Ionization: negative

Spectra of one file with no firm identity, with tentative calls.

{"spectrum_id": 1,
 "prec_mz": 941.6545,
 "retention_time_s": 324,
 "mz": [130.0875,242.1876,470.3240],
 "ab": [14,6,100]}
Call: Composition C48H89N6O12-; not identified further. This ion alone may not settle the call.
Fragment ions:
m/z 470.3240 C24H44N3O6-
m/z 242.1876 C12H24N3O2-
m/z 130.0875 C6H12NO2-

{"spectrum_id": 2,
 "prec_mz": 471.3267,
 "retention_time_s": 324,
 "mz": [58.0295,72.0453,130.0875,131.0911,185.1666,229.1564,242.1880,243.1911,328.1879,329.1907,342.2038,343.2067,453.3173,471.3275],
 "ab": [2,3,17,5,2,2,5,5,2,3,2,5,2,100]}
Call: Ion C24H44N3O6-, likely [M-H]- of C24H45N3O6; structure open. The selected precursor is its M+1 isotope peak.

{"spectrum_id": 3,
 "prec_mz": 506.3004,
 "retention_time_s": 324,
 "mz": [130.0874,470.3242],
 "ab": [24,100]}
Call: Best ion formula, uncertain: C24H45ClN3O6-.
Fragment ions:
m/z 470.3242 C24H44N3O6-
m/z 130.0874 C6H12NO2-

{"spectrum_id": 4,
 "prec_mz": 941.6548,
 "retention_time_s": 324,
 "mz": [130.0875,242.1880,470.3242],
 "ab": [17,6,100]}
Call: Composition C48H89N6O12-; not identified further. This ion alone may not settle the call.
Fragment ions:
m/z 470.3242 C24H44N3O6-
m/z 242.1880 C12H24N3O2-
m/z 130.0875 C6H12NO2-

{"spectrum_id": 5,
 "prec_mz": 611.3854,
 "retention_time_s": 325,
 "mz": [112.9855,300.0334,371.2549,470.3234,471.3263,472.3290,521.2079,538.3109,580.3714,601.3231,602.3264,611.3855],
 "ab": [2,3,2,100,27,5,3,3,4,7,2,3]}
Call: Ion C30H52N5O8-, likely [M-H]- of C30H53N5O8; structure open. The selected precursor is its M+1 isotope peak.

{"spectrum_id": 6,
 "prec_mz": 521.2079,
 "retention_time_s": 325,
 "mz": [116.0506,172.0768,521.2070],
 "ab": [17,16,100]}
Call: Ion C32H29N2O5-, likely [M-H]- of C32H30N2O5; structure open. This scan alone may not settle the call.
Fragment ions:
m/z 521.2070 precursor
m/z 172.0768 C11H10NO-
m/z 116.0506 C8H6N-

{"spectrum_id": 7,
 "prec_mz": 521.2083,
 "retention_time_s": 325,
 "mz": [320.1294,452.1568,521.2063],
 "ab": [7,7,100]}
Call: Ion C32H29N2O5-, likely [M-H]- of C32H30N2O5; structure open. This scan alone may not settle the call.
Fragment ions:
m/z 521.2063 precursor
m/z 320.1294 C20H18NO3-

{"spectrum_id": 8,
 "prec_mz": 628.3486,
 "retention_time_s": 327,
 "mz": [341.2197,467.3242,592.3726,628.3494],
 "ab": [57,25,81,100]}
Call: Best ion formula, uncertain: C30H51ClN5O7-. This ion alone may not settle the call.
Fragment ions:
m/z 628.3494 precursor
m/z 592.3726 C30H50N5O7-
m/z 467.3242 C24H43N4O5-
m/z 341.2197 C16H29N4O4-
